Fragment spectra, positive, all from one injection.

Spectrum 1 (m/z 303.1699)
[180.1029, 10000] <C10H14NO2+ (C7H9NO lost)>;[138.0900, 2527];[124.0759, 2222] <C7H10NO+ (C10H13NO2 lost)>;[120.0790, 1787];[121.0878, 1678] <C8H11N+•>;[181.1057, 1302];[168.0930, 819];[96.0811, 770] <C6H10N+>;[143.0852, 770] <C11H11+ (C6H12N2O3 lost)>;[156.0921, 701];[182.1074, 651];[136.0770, 641] <C8H10NO+ (C9H13NO2 lost)>;[110.0970, 632] <C7H12N+ (C10H11NO3 lost)>;[135.1053, 622]
-> Tentative composition C17H23N2O3+. Estimated probability 0.67. RT 2.0 min.

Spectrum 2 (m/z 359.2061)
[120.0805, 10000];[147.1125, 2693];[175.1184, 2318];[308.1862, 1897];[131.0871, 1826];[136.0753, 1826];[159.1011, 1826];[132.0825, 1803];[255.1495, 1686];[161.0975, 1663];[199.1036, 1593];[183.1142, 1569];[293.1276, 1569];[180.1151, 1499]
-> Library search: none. No formula scored well. By mass alone: 147.1125 C6H15N2O2+, 120.0805 C8H10N+. Often a marker: 120.0805 (phenylalanine immonium); isomers are possible. RT 1.9 min.

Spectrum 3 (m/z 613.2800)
[462.2665, 10000];[337.2522, 3274];[463.2691, 2607];[480.2769, 1185];[319.2419, 1089];[338.2556, 898];[227.1432, 820] <C16H19O+>;[208.0636, 740] <C7H14NO4S+>;[126.0222, 646] <C2H8NO3S+>;[464.2680, 615];[498.2872, 480];[481.2793, 453];[213.1640, 410] <C16H21+>;[199.1486, 321]
-> [M+NH4]+ of C26H45NO10S2; a weak lead is 3-Sulfocholyltaurine, CC(CCC(=O)NCCS(=O)(=O)O)C1CCC2C3C(O)CC4CC(OS(=O)(=O)O)CCC4(C)C3CC(O)C12C or something close to it. Likely class: Steroids and steroid derivatives. Estimated probability 0.52. RT 2.1 min.
Candidates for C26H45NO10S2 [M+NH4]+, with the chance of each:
  0.28 3-Sulfocholyltaurine, CC(CCC(=O)NCCS(=O)(=O)O)C1CCC2C3C(O)CC4CC(OS(=O)(=O)O)CCC4(C)C3CC(O)C12C
  0.14 CC(CCC(=O)NCCS(=O)(=O)O)C1CCC2C3C(OS(=O)(=O)O)CC4CC(O)CCC4(C)C3CC(O)C12C
  0.03 CC(CCC(=O)NCCS(=O)(=O)O)C1CCC2C3C(O)CC4CC(O)CCC4(C)C3CC(OS(=O)(=O)O)C12C (in silico)
  0.55 none of these

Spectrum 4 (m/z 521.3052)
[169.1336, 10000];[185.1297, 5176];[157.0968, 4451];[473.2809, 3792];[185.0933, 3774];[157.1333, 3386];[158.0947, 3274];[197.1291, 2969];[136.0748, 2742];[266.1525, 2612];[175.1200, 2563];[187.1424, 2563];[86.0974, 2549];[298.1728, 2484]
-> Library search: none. No formula scored well. By mass alone: 86.0974 C5H12N+. Often a marker: 86.0974 (leucine or isoleucine immonium); isomers are possible. RT 1.9 min.

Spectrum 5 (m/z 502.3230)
[171.1127, 10000] <C8H15N2O2+>;[143.1180, 9321] <C7H15N2O+>;[86.0962, 5283] <C5H12N+>;[185.1670, 4143];[270.1822, 3933] <C13H24N3O3+>;[120.0800, 3784] <C8H10N+>;[206.1178, 3572] <C12H16NO2+>;[110.0719, 2705] <C5H8N3+>;[215.1378, 2600];[187.1105, 2346] <C11H13N3+•>;[156.0771, 2178] <C6H10N3O2+>;[136.0773, 2030];[197.1336, 2030] <C15H17+>;[228.1369, 2008]
-> Tentative composition C23H44N5O7+. Estimated probability 0.75. RT 1.9 min.

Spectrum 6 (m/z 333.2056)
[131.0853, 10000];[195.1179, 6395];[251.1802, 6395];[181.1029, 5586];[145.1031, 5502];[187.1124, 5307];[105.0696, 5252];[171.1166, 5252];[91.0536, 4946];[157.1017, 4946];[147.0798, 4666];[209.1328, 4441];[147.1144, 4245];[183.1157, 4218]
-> C20H29O4+; most likely C20H28O4 as [M+H]+. No structure assigned. RT 2.2 min.

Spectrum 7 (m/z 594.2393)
[478.2604, 10000];[335.2368, 8423] <C24H31O+>;[460.2496, 5698] <C23H40O7S+•>;[353.2473, 5635] <C24H33O2+>;[208.0647, 4949] <C7H14NO4S+>;[126.0223, 3706] <C2H8NO3S+>;[479.2641, 2925];[336.2401, 2330];[227.1429, 2314] <C16H19O+>;[317.2264, 1774] <C24H29+>;[461.2538, 1554];[229.1589, 1425] <C16H21O+>;[354.2487, 1293];[462.2636, 1221]
-> C26H44NO10S2+; most likely C26H43NO10S2 as [M+H]+. No structure assigned. Likely class: Steroids and steroid derivatives. Estimated probability 0.86. RT 2.0 min.
Candidates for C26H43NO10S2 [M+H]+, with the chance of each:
  0.04 CC(CCC(=O)NCCS(=O)(=O)O)C1CCC2C3C(=O)CC4CC(OS(=O)(=O)O)CCC4(C)C3CC(O)C12C (in silico)
  0.03 CC(CCC(=O)NCCS(=O)(=O)O)C1CCC2C3C(OS(=O)(=O)O)CC4CC(=O)CCC4(C)C3CC(O)C12C (in silico)
  0.03 CC(CCC(=O)NCCS(=O)(=O)O)C1CCC2C3C(O)CC4CC(=O)CCC4(C)C3CC(OS(=O)(=O)O)C12C (in silico)
  0.90 none of these

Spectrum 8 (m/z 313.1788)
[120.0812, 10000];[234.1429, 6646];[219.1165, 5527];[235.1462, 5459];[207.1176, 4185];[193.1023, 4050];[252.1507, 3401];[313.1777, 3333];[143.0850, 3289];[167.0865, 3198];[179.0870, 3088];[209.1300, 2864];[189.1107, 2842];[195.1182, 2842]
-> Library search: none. No formula scored well. By mass alone: 120.0812 C8H10N+. Often a marker: 120.0812 (phenylalanine immonium); isomers are possible. RT 2.0 min.

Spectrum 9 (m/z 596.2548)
[462.2664, 10000];[337.2523, 5171] <C24H33O+>;[463.2693, 2559];[126.0225, 2303] <C2H8NO3S+>;[319.2420, 1948] <C24H31+>;[208.0651, 1859] <C7H14NO4S+>;[227.1438, 1709] <C16H19O+>;[338.2557, 1464];[209.1329, 1025] <C16H17+>;[199.1485, 970] <C15H19+>;[480.2741, 916];[227.1797, 856] <C17H23+>;[213.1639, 823] <C16H21+>;[159.1178, 724] <C12H15+>
-> [M+H]+ of C26H45NO10S2; a weak lead is 3-Sulfocholyltaurine, CC(CCC(=O)NCCS(=O)(=O)O)C1CCC2C3C(O)CC4CC(OS(=O)(=O)O)CCC4(C)C3CC(O)C12C or something close to it. Likely class: Steroids and steroid derivatives. Estimated probability 0.53. RT 2.1 min.
Candidates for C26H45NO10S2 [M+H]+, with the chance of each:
  0.40 3-Sulfocholyltaurine, CC(CCC(=O)NCCS(=O)(=O)O)C1CCC2C3C(O)CC4CC(OS(=O)(=O)O)CCC4(C)C3CC(O)C12C
  0.13 CC(CCC(=O)NCCS(=O)(=O)O)C1CCC2C3C(OS(=O)(=O)O)CC4CC(O)CCC4(C)C3CC(O)C12C
  0.06 CC(CCC(=O)NCCS(=O)(=O)O)C1CCC2C3C(OS(=O)(=O)O)C(O)C4CC(O)CCC4(C)C3CCC12C
  0.41 none of these

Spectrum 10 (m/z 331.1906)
[331.1915, 10000] <C20H27O4+ precursor>;[249.1644, 6030] <C19H21+ (CH6O4 lost)>;[145.1009, 5747] <C11H13+ (C9H14O4 lost)>;[169.0996, 5532];[157.1019, 5400] <C12H13+ (C8H14O4 lost)>;[183.1160, 5400] <C14H15+ (C6H12O4 lost)>;[105.0701, 5381] <C8H9+>;[207.1170, 4836];[167.0860, 4578] <C13H11+ (C7H16O4 lost)>;[197.1315, 4360] <C15H17+ (C5H10O4 lost)>;[119.0861, 4121] <C9H11+>;[171.1167, 3992] <C13H15+ (C7H12O4 lost)>;[195.1189, 3992];[209.1329, 3948] <C16H17+ (C4H10O4 lost)>
-> Composition C20H27O4+; not identified further. This scan alone may not settle the call. Estimated probability 0.95. RT 2.0 min.

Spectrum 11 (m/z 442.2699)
[206.1184, 10000] <C12H16NO2+>;[205.1344, 2017] <C12H17N2O+>;[442.2705, 1500] <C25H36N3O4+ precursor>;[207.1216, 1350];[107.0500, 1271] <C7H7O+>;[277.1936, 1036];[220.1329, 863] <C13H18NO2+>;[276.2066, 752] <C16H26N3O+ (C9H10O3 lost)>;[149.0607, 748] <C9H9O2+>;[294.2161, 581] <C16H28N3O2+ (C9H8O2 lost)>;[169.1320, 506];[425.2435, 486] <C25H33N2O4+ (NH3 lost)>;[223.1446, 435] <C12H19N2O2+>;[120.0817, 421] <C8H10N+>
-> C25H36N3O4+; most likely C25H35N3O4 as [M+H]+. No structure assigned. Likely class: Phenols. Estimated probability 0.85. RT 2.0 min.
Candidates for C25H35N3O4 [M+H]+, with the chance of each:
  0.11 NCCCCN(CCCNC(=O)CCc1ccc(O)cc1)C(=O)CCc1ccc(O)cc1 (in silico)
  0.05 O=C(CCc1ccc(O)cc1)NCCCCNCCCNC(=O)CCc1ccc(O)cc1 (in silico)
  0.84 none of these

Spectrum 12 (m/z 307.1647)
[136.0758, 10000] <C8H10NO+ (C8H13NO3 lost)>;[164.0705, 9380] <C9H10NO2+ (C7H13NO2 lost)>;[138.0916, 7456] <C8H12NO+ (C8H11NO3 lost)>;[137.0772, 1516];[165.0749, 1337];[139.0952, 1307];[152.0729, 1267];[124.0765, 1185] <C7H10NO+ (C9H13NO3 lost)>;[96.0795, 622];[120.0809, 564] <C8H10N+ (C8H13NO4 lost)>;[180.1028, 540] <C10H14NO2+ (C6H9NO2 lost)>;[93.0704, 453] <C7H9+>;[123.0866, 407];[123.0676, 372]
-> Tentative composition C16H23N2O4+. This scan alone may not settle the call. Estimated probability 0.73. RT 2.0 min.

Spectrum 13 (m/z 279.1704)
[120.0812, 10000] <C8H10N+ (C7H13NO3 lost)>;[103.0542, 1780] <C8H7+ (C7H16N2O3 lost)>;[121.0828, 1193];[236.1395, 1118] <C14H20O3+•>;[218.1083, 1004];[263.2444, 985];[117.0618, 928];[114.0398, 871];[109.0409, 833] <C5H5N2O+ (C10H18O2 lost)>;[86.0993, 776];[143.0868, 757] <C11H11+ (C4H12N2O3 lost)>;[159.0091, 757];[187.0946, 757];[274.1765, 739]
-> C15H23N2O3+; most likely C15H22N2O3 as [M+H]+. No structure assigned. Estimated probability 0.82. RT 2.0 min.

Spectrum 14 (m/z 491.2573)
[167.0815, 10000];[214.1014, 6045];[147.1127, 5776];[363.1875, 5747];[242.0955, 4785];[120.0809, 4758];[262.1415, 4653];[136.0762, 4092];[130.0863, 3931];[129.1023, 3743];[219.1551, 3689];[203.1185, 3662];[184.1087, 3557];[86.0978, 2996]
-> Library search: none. No formula scored well. By mass alone: 147.1127 C6H15N2O2+, 120.0809 C8H10N+. Often a marker: 120.0809 (phenylalanine immonium); isomers are possible. RT 2.0 min.

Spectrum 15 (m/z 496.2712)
[337.2509, 10000] <C24H33O+ (C2H9NO5S lost)>;[462.2647, 9893];[126.0214, 9214] <C2H8NO3S+>;[209.1324, 7568] <C16H17+>;[208.0633, 7188] <C7H14NO4S+>;[319.2416, 6079] <C24H31+ (C2H11NO6S lost)>;[213.1656, 5459] <C16H21+>;[335.2360, 4595] <C24H31O+ (C2H11NO5S lost)>;[159.1182, 4082] <C12H15+>;[227.1399, 4055];[199.1492, 3459] <C15H19+>;[295.2416, 2947] <C22H31+>;[211.1471, 2893] <C16H19+>;[169.1033, 2837]
-> [M+H-H2O]+ of C26H43NO7S; probably CC(CCC(=O)NCCS(=O)(=O)O)C1CCC2C3C(O)CC4CC(O)CCC4(C)C3CC(=O)C12C or a near isomer. Estimated probability 0.74. RT 2.1 min.

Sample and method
Species: Mus musculus
Instrument: impact
Study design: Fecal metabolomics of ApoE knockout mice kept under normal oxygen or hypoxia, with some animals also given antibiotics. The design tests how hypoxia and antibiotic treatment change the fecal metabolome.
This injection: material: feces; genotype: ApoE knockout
Project: ApoE-Knockout Mice Hypoxia Antibiotics
